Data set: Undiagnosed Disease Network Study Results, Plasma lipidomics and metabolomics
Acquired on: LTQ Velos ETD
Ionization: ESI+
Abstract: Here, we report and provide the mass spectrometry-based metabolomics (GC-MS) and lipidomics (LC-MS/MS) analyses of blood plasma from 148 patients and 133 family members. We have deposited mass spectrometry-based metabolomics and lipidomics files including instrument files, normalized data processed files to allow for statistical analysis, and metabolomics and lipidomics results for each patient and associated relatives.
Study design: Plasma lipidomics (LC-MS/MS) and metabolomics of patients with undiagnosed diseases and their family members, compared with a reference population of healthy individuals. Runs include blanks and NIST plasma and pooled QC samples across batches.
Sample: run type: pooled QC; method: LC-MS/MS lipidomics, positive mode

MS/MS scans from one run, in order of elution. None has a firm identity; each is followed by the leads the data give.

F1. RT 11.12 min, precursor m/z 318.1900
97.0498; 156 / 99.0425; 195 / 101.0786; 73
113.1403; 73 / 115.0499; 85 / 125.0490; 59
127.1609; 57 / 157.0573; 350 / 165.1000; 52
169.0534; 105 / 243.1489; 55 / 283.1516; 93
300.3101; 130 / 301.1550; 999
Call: Ion formula probably C15H28NO6+. A better scan would help confirm this. Some main peaks are unassigned, so the spectrum may be mixed.

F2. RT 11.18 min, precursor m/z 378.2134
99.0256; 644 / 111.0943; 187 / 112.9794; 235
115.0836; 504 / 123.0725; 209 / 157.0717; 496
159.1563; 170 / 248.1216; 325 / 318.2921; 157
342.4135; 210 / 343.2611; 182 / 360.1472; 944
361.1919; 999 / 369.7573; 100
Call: No confident formula. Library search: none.

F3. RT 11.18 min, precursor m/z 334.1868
97.0649; 999 C6H9O+ / 99.0442; 609 C5H7O2+ / 101.0597; 565 C5H9O2+
109.0649; 306 C7H9O+ / 111.0811; 192 C7H11O+ / 113.0597; 452 C6H9O2+
115.0755; 486 C6H11O2+ / 123.0806; 253 C8H11O+ / 131.0709; 482 C6H11O3+
169.0871; 459 C9H13O3+ / 193.7764; 177 / 215.1289; 745 C11H19O4+
293.0066; 172 / 317.2871; 203
Call: Ion formula probably C15H28NO7+. The call may need more than this one scan. Estimated probability 0.81.

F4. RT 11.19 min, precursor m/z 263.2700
104.9925; 156 / 123.0807; 27 / 132.1387; 999 C7H18NO+
137.0966; 27 / 146.1545; 22 / 175.1123; 21
203.1073; 23 / 217.1225; 28 / 217.1598; 26
227.1437; 24 / 245.1178; 42 / 245.1543; 71
245.1908; 24 / 245.2272; 47
Call: Ion formula probably C14H35N2O2+. Estimated probability 0.74.

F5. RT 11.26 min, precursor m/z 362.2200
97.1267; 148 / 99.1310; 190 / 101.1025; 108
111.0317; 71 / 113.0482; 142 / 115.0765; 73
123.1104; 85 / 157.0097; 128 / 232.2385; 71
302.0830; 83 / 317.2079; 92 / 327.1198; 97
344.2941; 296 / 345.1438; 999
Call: Ion formula probably C17H32NO7+. A better scan would help confirm this.

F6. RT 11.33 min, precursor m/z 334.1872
97.0648; 621 C6H9O+ / 99.0441; 676 C5H7O2+ / 101.0601; 521 C5H9O2+
109.0652; 230 C7H9O+ / 111.0805; 205 C7H11O+ / 113.0599; 477 C6H9O2+
115.0760; 410 C6H11O2+ / 123.0806; 283 C8H11O+ / 131.0708; 273 C6H11O3+
169.0866; 467 C9H13O3+ / 185.1315; 121 / 187.9810; 138
215.1288; 999 C11H19O4+ / 310.7357; 156
Call: Likely formula C15H24O7 ([M+NH4]+, ion C15H28NO7+). A better scan would help confirm this. Estimated probability 0.73.

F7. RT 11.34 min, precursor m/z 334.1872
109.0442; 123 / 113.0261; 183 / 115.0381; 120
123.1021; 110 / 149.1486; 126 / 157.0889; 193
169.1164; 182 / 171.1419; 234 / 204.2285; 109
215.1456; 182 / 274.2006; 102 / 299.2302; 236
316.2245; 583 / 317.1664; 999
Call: Ion formula probably C15H28NO7+. A better scan would help confirm this.

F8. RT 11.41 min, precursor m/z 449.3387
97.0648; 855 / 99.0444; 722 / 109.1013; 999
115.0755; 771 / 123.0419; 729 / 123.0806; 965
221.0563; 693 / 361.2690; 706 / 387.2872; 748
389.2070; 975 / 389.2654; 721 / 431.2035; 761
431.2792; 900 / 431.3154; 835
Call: Ion formula probably C26H45N2O4+. A better scan would help confirm this.

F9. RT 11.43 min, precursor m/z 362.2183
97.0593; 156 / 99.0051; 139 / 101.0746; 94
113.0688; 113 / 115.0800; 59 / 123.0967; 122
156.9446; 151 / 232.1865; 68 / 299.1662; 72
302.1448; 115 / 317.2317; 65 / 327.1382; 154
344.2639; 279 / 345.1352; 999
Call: Ion formula C17H32NO7+; adduct and structure open. A better scan would help confirm this.

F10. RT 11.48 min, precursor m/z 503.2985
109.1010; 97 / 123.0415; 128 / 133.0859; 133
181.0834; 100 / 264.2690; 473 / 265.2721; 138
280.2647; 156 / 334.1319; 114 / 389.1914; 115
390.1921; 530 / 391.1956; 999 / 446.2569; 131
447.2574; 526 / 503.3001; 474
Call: Ion formula probably C29H43O7+. A better scan would help confirm this.

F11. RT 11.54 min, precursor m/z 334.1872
97.0648; 804 C6H9O+ / 99.0442; 649 C5H7O2+ / 101.0599; 573 C5H9O2+
109.0648; 385 C7H9O+ / 111.0445; 209 C6H7O2+ / 113.0598; 423 C6H9O2+
115.0756; 518 C6H11O2+ / 123.0807; 291 C8H11O+ / 131.0706; 452 C6H11O3+
141.0911; 174 C8H13O2+ / 169.0861; 360 C9H13O3+ / 215.1286; 999 C11H19O4+
241.2722; 258 / 316.1945; 236
Call: Likely formula C15H24O7 ([M+NH4]+, ion C15H28NO7+). A better scan would help confirm this. Estimated probability 0.74.

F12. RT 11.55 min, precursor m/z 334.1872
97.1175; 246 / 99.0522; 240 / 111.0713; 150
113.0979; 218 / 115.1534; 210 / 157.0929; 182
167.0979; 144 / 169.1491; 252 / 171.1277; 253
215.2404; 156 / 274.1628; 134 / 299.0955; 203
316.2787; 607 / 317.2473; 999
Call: Ion formula probably C15H28NO7+. A better scan would help confirm this. Some main peaks are unassigned, so the spectrum may be mixed.

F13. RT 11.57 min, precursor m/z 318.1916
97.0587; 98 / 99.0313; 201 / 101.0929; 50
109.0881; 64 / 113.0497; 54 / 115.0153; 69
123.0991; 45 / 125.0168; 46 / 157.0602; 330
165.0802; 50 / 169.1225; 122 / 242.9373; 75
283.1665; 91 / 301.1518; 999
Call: Ion formula C15H28NO6+; adduct and structure open. A better scan would help confirm this.

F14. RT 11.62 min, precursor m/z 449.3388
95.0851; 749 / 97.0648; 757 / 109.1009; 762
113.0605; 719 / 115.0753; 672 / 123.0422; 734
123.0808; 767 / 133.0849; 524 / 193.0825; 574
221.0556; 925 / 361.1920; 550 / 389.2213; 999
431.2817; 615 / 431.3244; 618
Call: Ion formula probably C26H45N2O4+. A better scan would help confirm this.

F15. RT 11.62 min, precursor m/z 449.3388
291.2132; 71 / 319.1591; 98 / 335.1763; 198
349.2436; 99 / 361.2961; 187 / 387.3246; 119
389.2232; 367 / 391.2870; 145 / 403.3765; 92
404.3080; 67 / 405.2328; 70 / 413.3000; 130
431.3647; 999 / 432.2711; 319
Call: Ion formula probably C26H45N2O4+. A better scan would help confirm this.

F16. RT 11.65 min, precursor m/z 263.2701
104.9925; 64 / 123.0810; 24 / 132.1387; 999 C7H18NO+
137.0967; 22 / 146.1546; 22 / 203.1069; 27
217.1232; 21 / 217.1596; 30 / 245.1179; 34
245.1543; 63 / 245.2261; 21
Call: Ion formula probably C14H35N2O2+. Estimated probability 0.74.

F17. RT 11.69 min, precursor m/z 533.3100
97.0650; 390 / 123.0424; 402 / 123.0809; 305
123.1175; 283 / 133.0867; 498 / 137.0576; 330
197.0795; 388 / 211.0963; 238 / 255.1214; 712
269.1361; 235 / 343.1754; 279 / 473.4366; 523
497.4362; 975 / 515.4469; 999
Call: Ion formula probably C30H45O8+. A better scan would help confirm this.

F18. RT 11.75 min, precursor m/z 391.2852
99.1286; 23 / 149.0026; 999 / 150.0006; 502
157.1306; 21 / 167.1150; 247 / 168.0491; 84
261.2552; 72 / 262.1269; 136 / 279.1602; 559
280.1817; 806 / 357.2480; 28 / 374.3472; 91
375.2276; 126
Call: Ion formula probably C24H39O4+. A better scan would help confirm this. Some main peaks are unassigned, so the spectrum may be mixed.

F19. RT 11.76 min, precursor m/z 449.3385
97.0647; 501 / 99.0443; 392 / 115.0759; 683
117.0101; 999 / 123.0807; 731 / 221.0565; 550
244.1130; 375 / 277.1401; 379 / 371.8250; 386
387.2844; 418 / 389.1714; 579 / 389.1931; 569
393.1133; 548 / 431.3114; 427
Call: Ion formula probably C26H45N2O4+. A better scan would help confirm this.

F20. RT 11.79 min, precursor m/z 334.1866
95.0856; 252 C7H11+ / 97.0648; 822 C6H9O+ / 99.0442; 627 C5H7O2+
99.0817; 169 / 101.0599; 563 C5H9O2+ / 109.0651; 205 C7H9O+
113.0603; 766 C6H9O2+ / 115.0755; 475 C6H11O2+ / 123.0807; 277 C8H11O+
131.0707; 477 C6H11O3+ / 157.0850; 161 / 169.0860; 537 C9H13O3+
215.1286; 999 C11H19O4+ / 234.1976; 173
Call: Ion formula probably C15H28NO7+. The call may need more than this one scan. Estimated probability 0.81.

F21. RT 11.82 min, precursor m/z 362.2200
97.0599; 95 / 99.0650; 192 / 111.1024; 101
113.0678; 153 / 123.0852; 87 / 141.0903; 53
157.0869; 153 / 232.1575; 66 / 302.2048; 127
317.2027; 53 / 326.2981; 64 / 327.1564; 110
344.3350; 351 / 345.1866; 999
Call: Ion formula probably C17H32NO7+. A better scan would help confirm this.

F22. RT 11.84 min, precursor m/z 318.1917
95.0857; 63 C7H11+ / 97.0648; 426 C6H9O+ / 99.0441; 999 C5H7O2+
101.0597; 133 C5H9O2+ / 111.0441; 53 C6H7O2+ / 113.0599; 103 C6H9O2+
115.0756; 348 C6H11O2+ / 123.0807; 74 C8H11O+ / 125.0603; 60 C7H9O2+
141.0916; 59 C8H13O2+ / 145.0498; 59 C6H9O4+ / 157.0863; 328 C8H13O3+
169.0859; 50 C9H13O3+ / 318.1888; 49 precursor
Call: Likely formula C15H24O6 ([M+NH4]+, ion C15H28NO6+). Estimated probability 0.88.
Candidates for C15H24O6 [M+NH4]+, with the chance of each: 0.11 CC=COC1C(C2COC(C)(C)O2)OC2OC(C)(C)OC21; 0.89 other

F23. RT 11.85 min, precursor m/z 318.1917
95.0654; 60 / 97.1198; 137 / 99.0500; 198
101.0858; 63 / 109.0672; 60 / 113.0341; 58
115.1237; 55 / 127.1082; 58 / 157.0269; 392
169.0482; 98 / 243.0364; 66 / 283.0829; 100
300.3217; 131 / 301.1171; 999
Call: Ion formula C15H28NO6+; adduct and structure open. A better scan would help confirm this. Some main peaks are unassigned, so the spectrum may be mixed.

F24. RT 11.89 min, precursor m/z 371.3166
101.0598; 393 C5H9O2+ / 106.0865; 36 / 111.0443; 873 C6H7O2+
123.0418; 60 / 129.0551; 999 C6H9O3+ / 133.0864; 116
147.0657; 162 C6H11O4+ / 181.0841; 45 / 183.0637; 52
209.0792; 55 / 239.0881; 37 / 255.1215; 75
268.2646; 99 / 283.1155; 59
Call: Tentatively Di(2-ethylhexyl) adipate, CCCCC(CC)COC(=O)CCCCC(=O)OCC(CC)CCCC (C22H42O4, [M+H]+). Likely class: Fatty Acyls. Estimated probability 0.67.
Candidates for C22H42O4 [M+H]+, with the chance of each: 0.67 Di(2-ethylhexyl) adipate, CCCCC(CC)COC(=O)CCCCC(=O)OCC(CC)CCCC; 0.11 Dioctyl adipate, CCCCCCCCOC(=O)CCCCC(=O)OCCCCCCCC; 0.22 other

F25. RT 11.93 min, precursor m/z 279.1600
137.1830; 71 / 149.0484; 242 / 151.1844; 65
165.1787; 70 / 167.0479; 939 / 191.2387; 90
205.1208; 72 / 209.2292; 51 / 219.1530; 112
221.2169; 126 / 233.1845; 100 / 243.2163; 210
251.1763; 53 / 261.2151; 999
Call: Ion formula probably C16H23O4+. A better scan would help confirm this. Some main peaks are unassigned, so the spectrum may be mixed.

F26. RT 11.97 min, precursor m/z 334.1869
97.0647; 999 C6H9O+ / 99.0444; 529 C5H7O2+ / 101.0598; 468 C5H9O2+
109.0651; 317 C7H9O+ / 113.0599; 551 C6H9O2+ / 115.0757; 359 C6H11O2+
123.0803; 237 C8H11O+ / 125.0598; 201 C7H9O2+ / 131.0707; 240 C6H11O3+
169.0857; 459 C9H13O3+ / 208.9256; 176 / 215.1284; 689 C11H19O4+
252.9371; 168 / 269.8291; 165
Call: Ion formula probably C15H28NO7+. The call may need more than this one scan. Estimated probability 0.80.

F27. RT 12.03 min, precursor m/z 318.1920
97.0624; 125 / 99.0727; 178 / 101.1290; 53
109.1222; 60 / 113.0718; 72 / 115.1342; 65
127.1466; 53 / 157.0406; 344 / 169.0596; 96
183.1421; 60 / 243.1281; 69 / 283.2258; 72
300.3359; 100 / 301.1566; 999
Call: Ion formula C15H28NO6+; adduct and structure open. A better scan would help confirm this. Some main peaks are unassigned, so the spectrum may be mixed.

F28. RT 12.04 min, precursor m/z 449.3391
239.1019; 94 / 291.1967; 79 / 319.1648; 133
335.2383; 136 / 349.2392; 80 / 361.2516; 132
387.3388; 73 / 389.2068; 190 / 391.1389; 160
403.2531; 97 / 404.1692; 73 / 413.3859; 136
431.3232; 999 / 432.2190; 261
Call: Ion formula probably C26H45N2O4+. A better scan would help confirm this.

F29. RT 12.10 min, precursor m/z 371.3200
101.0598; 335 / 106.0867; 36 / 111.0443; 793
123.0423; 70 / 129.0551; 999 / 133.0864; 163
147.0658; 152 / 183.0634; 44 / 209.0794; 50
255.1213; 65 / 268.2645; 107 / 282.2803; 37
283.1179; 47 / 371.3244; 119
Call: Reads as siloxane background ion. A better scan would help confirm this. Estimated probability 0.93.
